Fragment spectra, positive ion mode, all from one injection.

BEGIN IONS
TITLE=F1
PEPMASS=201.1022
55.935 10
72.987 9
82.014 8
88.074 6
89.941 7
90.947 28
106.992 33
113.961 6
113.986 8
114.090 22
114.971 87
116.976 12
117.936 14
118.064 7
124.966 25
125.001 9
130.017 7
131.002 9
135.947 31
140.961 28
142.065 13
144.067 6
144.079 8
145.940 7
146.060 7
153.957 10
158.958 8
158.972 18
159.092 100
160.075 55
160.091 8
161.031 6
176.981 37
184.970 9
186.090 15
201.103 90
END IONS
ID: Tentative composition C12H13N2O+. Much of the strong signal is not assigned to this ion. Elutes at 270 s.

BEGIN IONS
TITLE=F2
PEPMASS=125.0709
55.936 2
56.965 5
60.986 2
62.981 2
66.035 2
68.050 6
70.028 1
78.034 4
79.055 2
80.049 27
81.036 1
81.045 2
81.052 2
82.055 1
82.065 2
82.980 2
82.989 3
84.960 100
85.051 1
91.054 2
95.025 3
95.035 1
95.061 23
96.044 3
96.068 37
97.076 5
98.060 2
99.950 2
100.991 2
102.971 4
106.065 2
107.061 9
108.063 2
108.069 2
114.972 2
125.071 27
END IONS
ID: Ion C6H9N2O+, likely [M+H]+ of C6H8N2O; structure open. Elutes at 271 s.

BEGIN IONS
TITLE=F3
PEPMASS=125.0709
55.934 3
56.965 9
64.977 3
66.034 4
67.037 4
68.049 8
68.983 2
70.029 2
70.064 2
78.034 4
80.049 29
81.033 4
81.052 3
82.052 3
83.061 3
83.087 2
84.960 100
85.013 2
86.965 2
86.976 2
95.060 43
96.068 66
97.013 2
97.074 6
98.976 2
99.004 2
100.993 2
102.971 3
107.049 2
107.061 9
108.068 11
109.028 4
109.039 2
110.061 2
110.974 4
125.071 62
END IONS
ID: Ion C6H9N2O+, likely [M+H]+ of C6H8N2O; structure open. Elutes at 272 s.
Annotated peaks: 68.049 = C4H6N+ loss of C2H3NO | 80.049 = C5H6N+ loss of CH3NO | 81.033 = C5H5O+ loss of CH4N2 | 95.060 = C5H7N2+ loss of CH2O | 107.061 = C6H7N2+ loss of H2O | 108.068 = C6H8N2+• | 125.071 = precursor

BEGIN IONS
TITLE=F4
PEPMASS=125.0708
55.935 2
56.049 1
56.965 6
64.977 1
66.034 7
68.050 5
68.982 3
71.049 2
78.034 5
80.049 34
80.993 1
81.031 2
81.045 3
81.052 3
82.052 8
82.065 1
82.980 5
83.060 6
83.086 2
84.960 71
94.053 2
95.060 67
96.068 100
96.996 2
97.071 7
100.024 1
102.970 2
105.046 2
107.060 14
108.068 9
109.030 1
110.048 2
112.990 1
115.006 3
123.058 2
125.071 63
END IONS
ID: Ion C6H9N2O+, likely [M+H]+ of C6H8N2O; structure open. Elutes at 273 s.
Annotated peaks: 66.034 = C4H4N+ loss of C2H5NO | 68.050 = C4H6N+ loss of C2H3NO | 78.034 = C5H4N+ loss of CH5NO | 80.049 = C5H6N+ loss of CH3NO | 83.060 = C4H7N2+ loss of C2H2O | 95.060 = C5H7N2+ loss of CH2O | 107.060 = C6H7N2+ loss of H2O | 125.071 = precursor

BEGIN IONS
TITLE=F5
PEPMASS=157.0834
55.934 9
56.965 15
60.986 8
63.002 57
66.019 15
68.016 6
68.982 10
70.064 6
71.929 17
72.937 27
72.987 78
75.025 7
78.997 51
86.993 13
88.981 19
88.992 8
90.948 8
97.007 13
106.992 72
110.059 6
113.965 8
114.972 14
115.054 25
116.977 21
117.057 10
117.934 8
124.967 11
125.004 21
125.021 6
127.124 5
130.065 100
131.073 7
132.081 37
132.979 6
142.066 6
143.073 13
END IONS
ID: Tentative composition C6H14NaO3+. This spectrum alone may not be enough to confirm it. Much of the strong signal is not assigned to this ion. Elutes at 273 s.

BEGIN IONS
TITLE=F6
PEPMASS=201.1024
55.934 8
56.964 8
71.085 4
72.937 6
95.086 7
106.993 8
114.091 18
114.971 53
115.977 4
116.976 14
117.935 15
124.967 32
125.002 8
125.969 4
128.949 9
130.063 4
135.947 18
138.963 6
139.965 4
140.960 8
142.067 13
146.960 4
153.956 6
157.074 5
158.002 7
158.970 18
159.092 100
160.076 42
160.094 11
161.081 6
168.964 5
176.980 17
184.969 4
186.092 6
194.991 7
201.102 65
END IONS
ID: Tentative composition C12H13N2O+. Elutes at 274 s.

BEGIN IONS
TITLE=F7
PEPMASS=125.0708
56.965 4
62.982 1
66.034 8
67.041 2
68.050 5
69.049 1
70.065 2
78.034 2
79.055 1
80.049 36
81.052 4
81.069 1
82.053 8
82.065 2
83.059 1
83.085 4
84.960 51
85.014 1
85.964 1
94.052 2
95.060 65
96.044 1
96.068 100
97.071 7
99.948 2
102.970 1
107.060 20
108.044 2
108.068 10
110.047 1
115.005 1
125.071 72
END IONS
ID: Ion C6H9N2O+, likely [M+H]+ of C6H8N2O; structure open. Elutes at 275 s.
Annotated peaks: 66.034 = C4H4N+ loss of C2H5NO | 68.050 = C4H6N+ loss of C2H3NO | 80.049 = C5H6N+ loss of CH3NO | 95.060 = C5H7N2+ loss of CH2O | 107.060 = C6H7N2+ loss of H2O | 125.071 = precursor

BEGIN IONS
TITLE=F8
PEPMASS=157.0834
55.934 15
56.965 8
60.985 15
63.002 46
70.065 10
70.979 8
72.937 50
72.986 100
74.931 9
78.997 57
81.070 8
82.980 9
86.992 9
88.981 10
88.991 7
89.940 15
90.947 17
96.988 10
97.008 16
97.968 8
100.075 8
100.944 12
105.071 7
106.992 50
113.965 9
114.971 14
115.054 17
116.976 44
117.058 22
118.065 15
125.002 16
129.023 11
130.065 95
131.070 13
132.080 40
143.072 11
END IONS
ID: Tentative composition C6H14NaO3+. This spectrum alone may not be enough to confirm it. Much of the strong signal is not assigned to this ion. Elutes at 275 s.

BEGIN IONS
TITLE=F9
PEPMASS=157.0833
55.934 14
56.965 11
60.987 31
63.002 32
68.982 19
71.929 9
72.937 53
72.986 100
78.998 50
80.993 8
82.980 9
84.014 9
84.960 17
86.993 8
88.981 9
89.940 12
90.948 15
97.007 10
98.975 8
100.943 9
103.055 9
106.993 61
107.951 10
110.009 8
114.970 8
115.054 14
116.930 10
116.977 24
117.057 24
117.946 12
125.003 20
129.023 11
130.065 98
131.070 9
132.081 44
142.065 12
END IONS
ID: Tentative composition C6H14NaO3+. This spectrum alone may not be enough to confirm it. Much of the strong signal is not assigned to this ion. Elutes at 276 s.

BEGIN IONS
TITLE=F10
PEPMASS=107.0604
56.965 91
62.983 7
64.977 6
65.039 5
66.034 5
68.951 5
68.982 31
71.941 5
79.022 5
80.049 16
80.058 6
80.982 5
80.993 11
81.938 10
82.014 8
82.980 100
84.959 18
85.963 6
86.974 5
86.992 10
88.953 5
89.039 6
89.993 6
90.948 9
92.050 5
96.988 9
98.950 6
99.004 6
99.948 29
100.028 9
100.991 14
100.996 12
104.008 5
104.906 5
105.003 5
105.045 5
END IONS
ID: Tentative composition C6H7N2+. This ion alone may not settle the call. Much of the strong signal is not assigned to this ion. Elutes at 277 s.

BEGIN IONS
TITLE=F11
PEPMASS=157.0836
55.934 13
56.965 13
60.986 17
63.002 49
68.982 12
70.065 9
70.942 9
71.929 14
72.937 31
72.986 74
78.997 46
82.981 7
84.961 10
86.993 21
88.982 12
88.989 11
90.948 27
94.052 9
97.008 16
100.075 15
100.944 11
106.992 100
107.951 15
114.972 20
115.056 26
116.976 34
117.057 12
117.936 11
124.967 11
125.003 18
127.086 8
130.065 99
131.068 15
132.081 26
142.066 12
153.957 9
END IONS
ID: Tentative composition C6H14NaO3+. This spectrum alone may not be enough to confirm it. Much of the strong signal is not assigned to this ion. Elutes at 278 s.

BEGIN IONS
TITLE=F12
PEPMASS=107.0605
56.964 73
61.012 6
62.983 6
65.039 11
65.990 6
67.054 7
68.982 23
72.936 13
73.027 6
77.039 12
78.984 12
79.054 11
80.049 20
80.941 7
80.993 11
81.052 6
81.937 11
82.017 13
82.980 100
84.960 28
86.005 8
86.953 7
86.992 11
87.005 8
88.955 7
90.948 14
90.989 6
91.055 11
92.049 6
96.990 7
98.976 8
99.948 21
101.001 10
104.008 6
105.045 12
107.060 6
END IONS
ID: Tentative composition C6H7N2+. This ion alone may not settle the call. Much of the strong signal is not assigned to this ion. Elutes at 278 s.

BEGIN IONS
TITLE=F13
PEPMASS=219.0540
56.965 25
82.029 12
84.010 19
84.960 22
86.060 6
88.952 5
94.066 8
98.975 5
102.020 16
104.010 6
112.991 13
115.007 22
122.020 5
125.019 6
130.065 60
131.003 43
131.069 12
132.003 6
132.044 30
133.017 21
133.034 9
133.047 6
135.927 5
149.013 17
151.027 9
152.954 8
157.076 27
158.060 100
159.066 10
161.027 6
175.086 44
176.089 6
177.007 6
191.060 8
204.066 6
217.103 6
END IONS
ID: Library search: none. No formula scored well. By mass alone: 94.066 C6H8N+, 86.060 C4H8NO+, 82.029 C4H4NO+. Elutes at 278 s.

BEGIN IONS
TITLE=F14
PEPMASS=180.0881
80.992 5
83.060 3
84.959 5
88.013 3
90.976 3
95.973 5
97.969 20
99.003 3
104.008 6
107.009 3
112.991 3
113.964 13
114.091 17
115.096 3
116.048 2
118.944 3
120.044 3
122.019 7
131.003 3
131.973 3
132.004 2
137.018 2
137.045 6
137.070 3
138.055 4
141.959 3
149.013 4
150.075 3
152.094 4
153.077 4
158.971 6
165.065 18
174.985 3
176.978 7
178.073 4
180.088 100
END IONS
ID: Composition C7H10N5O+; not identified further. A better scan would help confirm this. Elutes at 279 s.

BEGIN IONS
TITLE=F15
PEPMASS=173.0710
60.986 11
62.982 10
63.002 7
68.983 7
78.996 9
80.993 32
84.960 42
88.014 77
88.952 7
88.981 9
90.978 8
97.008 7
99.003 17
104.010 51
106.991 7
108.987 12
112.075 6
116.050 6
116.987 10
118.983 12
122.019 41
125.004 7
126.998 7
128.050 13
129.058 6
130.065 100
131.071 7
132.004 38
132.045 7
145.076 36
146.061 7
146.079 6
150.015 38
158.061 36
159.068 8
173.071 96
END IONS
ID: Ion C10H9N2O+, likely [M+H]+ of C10H8N2O; structure open. Much of the strong signal is not assigned to this ion. Elutes at 280 s.

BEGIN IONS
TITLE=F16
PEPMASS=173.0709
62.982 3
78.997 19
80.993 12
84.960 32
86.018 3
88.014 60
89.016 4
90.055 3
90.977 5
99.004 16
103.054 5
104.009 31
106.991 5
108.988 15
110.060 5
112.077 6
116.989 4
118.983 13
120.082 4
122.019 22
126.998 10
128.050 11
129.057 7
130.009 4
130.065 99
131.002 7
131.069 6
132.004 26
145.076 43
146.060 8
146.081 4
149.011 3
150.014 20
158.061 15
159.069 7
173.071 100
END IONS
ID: Ion C10H9N2O+, likely [M+H]+ of C10H8N2O; structure open. Elutes at 281 s.

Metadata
Organism or sample type: Pseudomonas fluorescens
MS platform: maXis
Preparation in this study: Cultures grown in DMBgly, KsB, MM9 or R4 media; extracts analysed by LC-MS/MS on a maXis qTOF.
Study design: Paired omics dataset of Pseudomonas, Streptomyces and Nocardia strains grown in different media, with medium controls and blanks. Metabolites were profiled by LC-MS for molecular networking.
Strain: Pf0-1 LK194 Gac+
Medium: DMBgly
Data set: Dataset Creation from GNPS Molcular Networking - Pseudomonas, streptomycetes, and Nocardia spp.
